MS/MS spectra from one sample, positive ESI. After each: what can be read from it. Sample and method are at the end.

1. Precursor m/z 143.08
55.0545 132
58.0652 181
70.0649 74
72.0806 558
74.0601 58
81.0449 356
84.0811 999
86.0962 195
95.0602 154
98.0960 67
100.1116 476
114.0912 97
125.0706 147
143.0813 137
By mass alone: 125.0706 C6H9N2O+, 95.0602 C5H7N2+, 84.0811 C5H10N+, 81.0449 C4H5N2+, 74.0601 C3H8NO+, 72.0806 C4H10N+, 70.0649 C4H8N+, 58.0652 C3H8N+, 55.0545 C4H7+. No confident formula. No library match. It comes off at 9.0 min.

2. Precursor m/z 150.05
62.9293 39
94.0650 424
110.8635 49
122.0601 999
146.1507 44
No confident formula. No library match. It comes off at 11.6 min.

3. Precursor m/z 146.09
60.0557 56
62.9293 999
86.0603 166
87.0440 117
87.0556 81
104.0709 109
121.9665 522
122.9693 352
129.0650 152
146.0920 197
No confident formula. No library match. It comes off at 9.7 min.

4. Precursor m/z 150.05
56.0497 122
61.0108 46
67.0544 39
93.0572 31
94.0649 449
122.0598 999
No confident formula. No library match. It comes off at 10.3 min.

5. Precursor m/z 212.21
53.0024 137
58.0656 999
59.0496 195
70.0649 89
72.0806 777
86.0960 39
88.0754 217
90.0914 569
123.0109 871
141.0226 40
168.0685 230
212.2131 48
By mass alone: 72.0806 C4H10N+, 70.0649 C4H8N+. No confident formula. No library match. It comes off at 10.9 min.

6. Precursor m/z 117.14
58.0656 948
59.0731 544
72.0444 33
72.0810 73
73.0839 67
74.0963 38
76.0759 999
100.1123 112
The ion at 59.0731 would be the monomer if this is a proton-bound dimer. By mass alone: 100.1123 C6H14N+, 72.0810 C4H10N+, 58.0656 C3H8N+. No confident formula. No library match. It comes off at 9.8 min.

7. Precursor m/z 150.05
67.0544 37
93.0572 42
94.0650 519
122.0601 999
No confident formula. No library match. It comes off at 9.1 min.

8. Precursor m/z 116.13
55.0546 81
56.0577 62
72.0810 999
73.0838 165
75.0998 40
By mass alone: 72.0810 C4H10N+. No confident formula. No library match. It comes off at 9.3 min.

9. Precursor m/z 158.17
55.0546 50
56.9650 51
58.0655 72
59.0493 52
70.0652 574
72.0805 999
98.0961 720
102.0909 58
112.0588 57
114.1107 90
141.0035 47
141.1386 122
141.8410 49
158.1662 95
No confident formula. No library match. It comes off at 10.5 min.

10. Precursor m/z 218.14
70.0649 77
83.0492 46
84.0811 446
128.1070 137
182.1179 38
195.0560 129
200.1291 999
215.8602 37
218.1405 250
By mass alone: 128.1070 C7H14NO+, 84.0811 C5H10N+, 70.0649 C4H8N+. No confident formula. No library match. It comes off at 11.4 min.

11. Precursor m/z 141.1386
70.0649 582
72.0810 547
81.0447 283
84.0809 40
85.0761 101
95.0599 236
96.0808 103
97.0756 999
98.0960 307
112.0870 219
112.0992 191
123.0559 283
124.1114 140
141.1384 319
By mass alone: 98.0960 C6H12N+, 97.0756 C5H9N2+, 96.0808 C6H10N+, 85.0761 C4H9N2+, 72.0810 C4H10N+, 70.0649 C4H8N+. No confident formula. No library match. It comes off at 9.8 min.

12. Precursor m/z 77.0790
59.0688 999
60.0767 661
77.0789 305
The ion is C3H10NO+. What was isolated is the M+1 isotope of that ion. It comes off at 9.4 min.

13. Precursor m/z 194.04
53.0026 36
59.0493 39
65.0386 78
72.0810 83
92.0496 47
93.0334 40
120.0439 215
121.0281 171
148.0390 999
By mass alone: 65.0386 C5H5+. No confident formula. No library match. It comes off at 12.6 min.

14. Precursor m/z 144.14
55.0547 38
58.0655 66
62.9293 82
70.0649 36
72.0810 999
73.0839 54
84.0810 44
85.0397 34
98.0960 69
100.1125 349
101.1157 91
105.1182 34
By mass alone: 100.1125 C6H14N+, 72.0810 C4H10N+, 58.0655 C3H8N+. No confident formula. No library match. It comes off at 10.8 min.

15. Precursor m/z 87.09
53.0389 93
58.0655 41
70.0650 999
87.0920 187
By mass alone: 70.0650 C4H8N+. No confident formula. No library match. It comes off at 9.3 min.

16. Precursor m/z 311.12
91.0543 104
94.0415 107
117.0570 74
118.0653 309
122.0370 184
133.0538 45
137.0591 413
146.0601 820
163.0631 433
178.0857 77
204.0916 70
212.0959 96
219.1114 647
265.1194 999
By mass alone: 118.0653 C8H8N+, 91.0543 C7H7+. No confident formula. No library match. It comes off at 10.9 min.

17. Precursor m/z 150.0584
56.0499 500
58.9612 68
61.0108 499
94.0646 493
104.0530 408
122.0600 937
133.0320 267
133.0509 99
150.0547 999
By mass alone: 56.0499 C3H6N+. No confident formula. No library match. It comes off at 10.2 min.

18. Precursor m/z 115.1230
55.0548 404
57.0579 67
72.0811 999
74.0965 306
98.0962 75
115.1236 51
By mass alone: 98.0962 C6H12N+, 74.0965 C4H12N+, 72.0811 C4H10N+. No confident formula. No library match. It comes off at 11.5 min.

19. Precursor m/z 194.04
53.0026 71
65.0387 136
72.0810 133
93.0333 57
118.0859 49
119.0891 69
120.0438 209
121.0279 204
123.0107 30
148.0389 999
By mass alone: 121.0279 C7H5O2+, 93.0333 C6H5O+, 65.0387 C5H5+. No confident formula. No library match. It comes off at 9.8 min.

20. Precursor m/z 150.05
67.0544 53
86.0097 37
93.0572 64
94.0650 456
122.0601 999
No confident formula. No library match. It comes off at 11.2 min.

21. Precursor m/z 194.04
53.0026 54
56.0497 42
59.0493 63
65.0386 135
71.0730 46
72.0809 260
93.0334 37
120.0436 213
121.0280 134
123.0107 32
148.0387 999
By mass alone: 121.0280 C7H5O2+, 65.0386 C5H5+. No confident formula. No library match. It comes off at 11.2 min.

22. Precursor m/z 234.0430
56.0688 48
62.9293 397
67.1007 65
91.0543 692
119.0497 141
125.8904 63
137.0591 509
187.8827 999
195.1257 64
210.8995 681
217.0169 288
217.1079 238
By mass alone: 91.0543 C7H7+. No confident formula. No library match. It comes off at 12.6 min.

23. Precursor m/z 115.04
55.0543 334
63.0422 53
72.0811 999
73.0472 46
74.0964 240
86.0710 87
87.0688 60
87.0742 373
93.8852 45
By mass alone: 55.0543 C4H7+. No confident formula. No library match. It comes off at 9.1 min.

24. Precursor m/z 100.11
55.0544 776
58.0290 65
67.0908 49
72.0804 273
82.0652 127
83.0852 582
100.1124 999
By mass alone: 83.0852 C6H11+, 72.0804 C4H10N+. No confident formula. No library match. It comes off at 8.5 min.

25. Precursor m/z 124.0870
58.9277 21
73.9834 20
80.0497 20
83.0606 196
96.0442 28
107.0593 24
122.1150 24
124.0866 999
By mass alone: 83.0606 C4H7N2+, 80.0497 C5H6N+. No confident formula. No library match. It comes off at 8.4 min.

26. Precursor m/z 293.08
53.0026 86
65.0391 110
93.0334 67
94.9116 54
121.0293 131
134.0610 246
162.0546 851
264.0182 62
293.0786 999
By mass alone: 93.0334 C6H5O+. No confident formula. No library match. It comes off at 11.2 min.

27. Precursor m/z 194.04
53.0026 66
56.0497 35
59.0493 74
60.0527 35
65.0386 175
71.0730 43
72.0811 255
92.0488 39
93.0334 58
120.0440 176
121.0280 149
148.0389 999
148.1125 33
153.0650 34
By mass alone: 121.0280 C7H5O2+, 93.0334 C6H5O+, 65.0386 C5H5+. No confident formula. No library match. It comes off at 11.6 min.

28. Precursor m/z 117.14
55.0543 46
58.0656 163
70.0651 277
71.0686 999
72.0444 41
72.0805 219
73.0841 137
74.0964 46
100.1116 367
By mass alone: 100.1116 C6H14N+, 72.0805 C4H10N+, 58.0656 C3H8N+. No confident formula. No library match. It comes off at 11.0 min.

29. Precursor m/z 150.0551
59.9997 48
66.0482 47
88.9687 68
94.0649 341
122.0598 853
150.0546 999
By mass alone: 122.0598 C7H8NO+, 94.0649 C6H8N+. No confident formula. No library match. It comes off at 12.5 min.

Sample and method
Sample origin: Homo sapiens
Instrument: Q Exactive
This injection: extract: chloroform/methanol/water (1:3:1); clinical group: resistant hypertension patients; material: urine; method: pHILIC, Q Exactive, positive mode MS/MS; smoking: NonSmoker
Data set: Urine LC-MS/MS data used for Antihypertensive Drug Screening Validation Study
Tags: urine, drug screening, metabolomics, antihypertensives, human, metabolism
